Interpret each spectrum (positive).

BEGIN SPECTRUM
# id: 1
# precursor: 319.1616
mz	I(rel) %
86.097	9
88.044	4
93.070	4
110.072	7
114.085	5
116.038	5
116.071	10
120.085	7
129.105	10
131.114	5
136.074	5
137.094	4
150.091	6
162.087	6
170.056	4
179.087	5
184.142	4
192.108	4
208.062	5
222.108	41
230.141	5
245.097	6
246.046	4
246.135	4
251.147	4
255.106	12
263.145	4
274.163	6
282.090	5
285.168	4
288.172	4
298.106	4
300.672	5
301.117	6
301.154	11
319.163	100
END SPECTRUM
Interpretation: Tentative composition C15H24N2NaO4+. This scan alone may not settle the call. Eluted at 2.9 min.

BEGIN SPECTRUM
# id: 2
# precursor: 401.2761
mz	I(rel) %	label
86.098	69
116.071	32	C5H10NO2+
118.089	9
120.080	34
121.066	18
123.043	24	C7H7O2+
129.102	12	C6H13N2O+
143.117	47
144.121	10
146.028	29
149.060	22	C9H9O2+
159.092	12	C10H11N2+
165.054	19	C9H9O3+
171.113	38	C8H15N2O2+
173.127	9
185.132	10	C14H17+
215.117	14	C13H15N2O+
220.132	71	C13H18NO2+
229.154	100	C11H21N2O3+
230.158	22
231.170	78	C11H23N2O3+
232.169	13
235.118	9
236.125	80	C8H18N3O5+
237.158	59
238.162	15
243.108	12	C9H15N4O4+
245.185	19	C12H25N2O3+
253.154	58	C13H21N2O3+
254.156	10
270.180	54
284.194	36
358.171	9
383.200	10
399.189	20
399.261	23
END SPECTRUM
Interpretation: C19H37N4O5+; most likely C19H36N4O5 as [M+H]+. No structure assigned. This scan alone may not settle the call. Confidence 0.74. Eluted at 2.9 min.

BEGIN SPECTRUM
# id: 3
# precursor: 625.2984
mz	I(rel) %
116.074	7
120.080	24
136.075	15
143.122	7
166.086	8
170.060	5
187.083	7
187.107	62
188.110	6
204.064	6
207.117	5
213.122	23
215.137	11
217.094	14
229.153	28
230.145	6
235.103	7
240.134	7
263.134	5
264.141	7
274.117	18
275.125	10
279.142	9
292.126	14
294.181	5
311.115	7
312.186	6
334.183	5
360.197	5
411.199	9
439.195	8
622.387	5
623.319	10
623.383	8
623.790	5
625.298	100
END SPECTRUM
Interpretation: Low-mass fragments fit 120.080 C8H10N+. Commonly read as 120.080 (phenylalanine immonium), though other structures fit. Eluted at 2.9 min.

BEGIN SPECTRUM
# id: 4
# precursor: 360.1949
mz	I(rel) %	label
86.097	100	C5H12N+
102.039	10
104.053	26	C4H10NS+
116.071	8	C5H10NO2+
120.082	14	C8H10N+
126.097	7
129.105	18
132.103	6	C6H14NO2+
136.076	8	C8H10NO+
141.107	6
155.101	6
166.065	8
183.111	8
197.128	8	C10H17N2O2+
199.141	18
199.180	39	C11H23N2O+
201.103	19
201.122	16
215.130	12	C14H17NO+•
227.173	69
228.180	18
229.099	16
229.156	67	C11H21N2O3+
230.164	9
231.076	9
239.125	6
243.120	11
245.183	10
251.153	19	C14H21NO3+•
252.147	13	C13H20N2O3+•
257.184	9
296.699	9
353.206	14
358.227	7
358.272	32
360.195	63	C16H30N3O4S+ (precursor)
END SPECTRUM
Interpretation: Tentative composition C16H30N3O4S+. This scan alone may not settle the call. Confidence 0.73. Eluted at 3.0 min.
Ranked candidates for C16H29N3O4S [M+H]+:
Met-Pro-Ile, CCC(C)C(NC(=O)C1CCCN1C(=O)C(N)CCSC)C(=O)O 24%
Met-Pro-Leu, CSCCC(N)C(=O)N1CCCC1C(=O)NC(CC(C)C)C(=O)O 5%
something else 71%

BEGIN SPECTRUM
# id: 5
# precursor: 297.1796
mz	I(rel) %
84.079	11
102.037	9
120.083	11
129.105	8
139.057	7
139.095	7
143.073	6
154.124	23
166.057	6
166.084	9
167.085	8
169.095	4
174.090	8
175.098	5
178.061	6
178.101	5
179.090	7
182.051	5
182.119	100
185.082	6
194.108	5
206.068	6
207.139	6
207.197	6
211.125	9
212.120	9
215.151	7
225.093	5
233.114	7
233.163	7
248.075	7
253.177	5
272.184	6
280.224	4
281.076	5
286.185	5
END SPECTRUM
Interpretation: Tentative composition C15H25N2O4+. This scan alone may not settle the call. Eluted at 3.0 min.

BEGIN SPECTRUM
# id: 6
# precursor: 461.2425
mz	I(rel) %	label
86.098	13
157.097	16	C7H13N2O2+
205.100	14	C8H17N2O2S+
215.140	5	C10H19N2O3+
229.120	5
229.154	100	C11H21N2O3+
230.156	6
231.156	4
245.186	4	C12H25N2O3+
263.138	10	C14H19N2O3+
328.190	5	C12H30N3O5S+
360.192	8	C19H26N3O4+
459.212	6
459.259	34
461.239	42	C20H37N4O6S+ (precursor)
END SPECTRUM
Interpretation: C20H37N4O6S+; most likely C20H36N4O6S as [M+H]+. No structure assigned. Class: Carboxylic acids and derivatives. This scan alone may not settle the call. Confidence 0.88. Eluted at 3.0 min.

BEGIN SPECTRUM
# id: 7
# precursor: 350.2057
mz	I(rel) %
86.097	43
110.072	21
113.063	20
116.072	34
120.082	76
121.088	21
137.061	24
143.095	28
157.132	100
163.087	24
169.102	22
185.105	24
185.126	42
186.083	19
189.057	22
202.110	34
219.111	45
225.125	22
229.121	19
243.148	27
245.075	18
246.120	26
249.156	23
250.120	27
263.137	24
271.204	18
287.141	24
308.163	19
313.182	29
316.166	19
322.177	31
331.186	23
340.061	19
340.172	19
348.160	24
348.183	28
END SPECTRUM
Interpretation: Low-mass fragments fit 169.102 C13H13+, 137.061 C8H9O2+, 86.097 C5H12N+. Commonly read as 86.097 (leucine or isoleucine immonium), though other structures fit. Eluted at 3.0 min.

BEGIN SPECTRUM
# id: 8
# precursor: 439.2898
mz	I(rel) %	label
86.097	28	C5H12N+
120.081	10	C8H10N+
129.102	10	C6H13N2O+
135.054	7
136.073	7
143.087	9
159.117	6	C12H15+
169.101	8	C13H13+
183.082	6
183.149	18	C10H19N2O+
185.167	6
195.114	7	C10H15N2O2+
211.143	17	C11H19N2O2+
212.144	8
213.157	13
215.136	12
227.171	6
229.120	7
229.155	85	C11H21N2O3+
230.158	7
233.148	7
239.080	18	C11H13NO5+•
256.047	7
293.142	11
306.107	7
309.211	10
323.090	8
326.206	33	C16H28N3O4+
327.206	7	C20H27N2O2+
387.260	6	C18H35N4O5+ (C4H4 lost)
397.117	6
420.178	7
436.745	6
437.176	7
437.243	10
439.289	100	C22H39N4O5+ (precursor)
END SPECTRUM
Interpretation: C22H39N4O5+; most likely C22H38N4O5 as [M+H]+. No structure assigned. Confidence 0.71. Eluted at 3.0 min.
Ranked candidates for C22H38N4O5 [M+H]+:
CC(C)CC(N)C(=O)N1CCCC1C(=O)N1CCCC1C(=O)NC(CC(C)C)C(=O)O 7%
CCC(C)C(NC(=O)C1CCCN1C(=O)C1CCCN1C(=O)C(N)CC(C)C)C(=O)O (in silico) 4%
CCC(C)C(N)C(=O)N1CCCC1C(=O)N1CCCC1C(=O)NC(C(=O)O)C(C)CC (in silico) 3%
something else 86%

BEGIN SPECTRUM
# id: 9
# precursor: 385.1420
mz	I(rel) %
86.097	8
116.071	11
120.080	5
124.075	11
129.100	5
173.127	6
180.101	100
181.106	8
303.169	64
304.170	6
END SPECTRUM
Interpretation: Low-mass fragments fit 120.080 C8H10N+, 116.071 C5H10NO2+, 86.097 C5H12N+. Eluted at 3.0 min.

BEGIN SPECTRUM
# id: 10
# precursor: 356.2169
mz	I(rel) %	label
77.042	5
84.082	9
86.098	63
110.074	6
116.071	100	C5H10NO2+
120.082	15
121.018	6
130.063	11
132.103	7	C6H14NO2+
134.093	11	C4H12N3O2+
147.115	7
185.092	6	C8H13N2O3+
197.130	8
199.143	16
199.180	44	C11H23N2O+
200.185	12
201.106	7
209.090	5
209.129	6	C11H17N2O2+
210.017	6
211.148	8	C16H19+
213.159	6	C11H21N2O2+
215.125	7
226.859	6
227.105	25
227.177	81	C12H23N2O2+
229.118	7	C10H17N2O4+
241.117	8	C11H17N2O4+
241.157	21	C15H19N3+•
245.183	28
286.691	5
288.129	6
338.209	8	C17H28N3O4+ (H2O lost)
339.180	6
348.159	7
354.201	16
END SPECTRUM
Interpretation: C17H30N3O5+; most likely C17H29N3O5 as [M+H]+. No structure assigned. Confidence 0.77. Eluted at 3.0 min.
Ranked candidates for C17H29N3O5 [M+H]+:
CCC(=O)NC(C)C(=O)NC(CC(C)C)C(=O)N1CCCC1C(=O)O (in silico) 8%
CCCNC1OC1C(=O)NC(C(=O)N1CCCC1C(=O)O)C(C)CC 3%
something else 89%

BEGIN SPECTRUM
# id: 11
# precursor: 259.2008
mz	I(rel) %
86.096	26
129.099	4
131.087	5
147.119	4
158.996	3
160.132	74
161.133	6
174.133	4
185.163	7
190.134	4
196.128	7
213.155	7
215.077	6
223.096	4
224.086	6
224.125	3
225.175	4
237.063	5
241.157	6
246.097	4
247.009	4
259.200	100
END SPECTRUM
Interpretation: Ion formula C13H27N2O3+; adduct and structure open. This scan alone may not settle the call. Eluted at 3.0 min.

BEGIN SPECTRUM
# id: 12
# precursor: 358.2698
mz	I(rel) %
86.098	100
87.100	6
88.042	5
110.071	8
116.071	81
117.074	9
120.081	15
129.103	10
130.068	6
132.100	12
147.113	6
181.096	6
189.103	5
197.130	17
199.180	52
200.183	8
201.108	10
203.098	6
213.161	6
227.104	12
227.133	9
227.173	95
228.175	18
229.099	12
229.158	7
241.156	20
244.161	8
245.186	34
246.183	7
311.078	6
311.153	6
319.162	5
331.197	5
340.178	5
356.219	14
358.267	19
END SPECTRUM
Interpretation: Ion formula C18H36N3O4+; adduct and structure open. This scan alone may not settle the call. Eluted at 3.1 min.

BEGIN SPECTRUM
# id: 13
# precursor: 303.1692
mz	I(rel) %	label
81.072	7
84.081	22	C5H10N+
85.100	10	C6H13+
86.096	21	C5H12N+
97.031	7
110.073	10
120.081	30	C8H10N+
121.105	8
122.906	9
124.077	24
131.086	11	C10H11+
132.104	14
142.165	7
145.103	9
153.003	8
154.094	7
161.034	8	C8H5N2O2+
165.132	9
167.021	12
180.101	100	C10H14NO2+
183.150	10	C10H19N2O+
193.123	6	C12H17O2+
195.129	7
204.071	8
209.114	9
222.106	7
227.125	6
265.146	7
269.180	7
280.163	8
287.125	11
288.100	7
289.159	12
301.161	12
301.214	9
303.166	13
END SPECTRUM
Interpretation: Tentative composition C17H23N2O3+. Confidence 0.68. Eluted at 3.1 min.

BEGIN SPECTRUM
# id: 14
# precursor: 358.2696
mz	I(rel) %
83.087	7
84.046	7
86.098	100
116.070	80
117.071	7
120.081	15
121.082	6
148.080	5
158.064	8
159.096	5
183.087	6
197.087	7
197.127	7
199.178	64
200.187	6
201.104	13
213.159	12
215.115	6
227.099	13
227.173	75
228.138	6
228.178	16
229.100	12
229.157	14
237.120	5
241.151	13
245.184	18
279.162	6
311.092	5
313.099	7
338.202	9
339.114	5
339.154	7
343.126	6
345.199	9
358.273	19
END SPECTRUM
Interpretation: Ion formula C18H36N3O4+; adduct and structure open. This scan alone may not settle the call. Eluted at 3.1 min.

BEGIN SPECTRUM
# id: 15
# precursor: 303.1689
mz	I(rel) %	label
84.080	14	C5H10N+
106.076	8
107.081	8	C3H11N2O2+
112.076	6	C6H10NO+
117.070	7	C9H9+
124.076	15	C7H10NO+
131.082	9	C5H11N2O2+
136.077	6
138.085	10
138.130	6
139.038	7
139.114	9
159.062	6
163.116	6
167.085	7	C13H11+
169.086	6	C9H13O3+
178.085	7
180.102	100	C10H14NO2+
202.099	8
202.135	7
213.095	10
220.154	7
222.152	6
225.087	6
227.130	7
257.125	8
263.150	8
265.136	7
270.082	6
273.122	7
287.130	13
288.085	6
290.093	7
293.116	7
301.166	18
303.171	22
END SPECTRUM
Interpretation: Tentative composition C17H23N2O3+. Confidence 0.59. Eluted at 3.1 min.

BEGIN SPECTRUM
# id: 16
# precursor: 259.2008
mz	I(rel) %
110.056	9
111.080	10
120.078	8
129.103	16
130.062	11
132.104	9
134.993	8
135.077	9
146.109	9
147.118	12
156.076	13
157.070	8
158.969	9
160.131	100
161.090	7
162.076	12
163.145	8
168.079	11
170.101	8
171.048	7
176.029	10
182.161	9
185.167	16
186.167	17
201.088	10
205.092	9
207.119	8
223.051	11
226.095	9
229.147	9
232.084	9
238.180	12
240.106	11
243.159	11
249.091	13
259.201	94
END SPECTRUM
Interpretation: Ion formula C13H27N2O3+; adduct and structure open. This scan alone may not settle the call. Some main peaks are unassigned, so the spectrum may be mixed. Eluted at 3.1 min.

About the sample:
Organism or sample type: Mus musculus
Mass spectrometer: maXis
Study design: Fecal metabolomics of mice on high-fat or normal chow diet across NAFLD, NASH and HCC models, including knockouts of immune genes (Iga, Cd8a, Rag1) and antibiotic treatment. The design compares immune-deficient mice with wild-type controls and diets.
Time: 5 months
Method: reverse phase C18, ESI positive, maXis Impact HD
Material: feces
Extract: ethanol-water (9:1)
Treatment: high-fat diet
Health: NASH driven HCC, TGFbrko
Antibiotics: none
Strain: FVB
Title: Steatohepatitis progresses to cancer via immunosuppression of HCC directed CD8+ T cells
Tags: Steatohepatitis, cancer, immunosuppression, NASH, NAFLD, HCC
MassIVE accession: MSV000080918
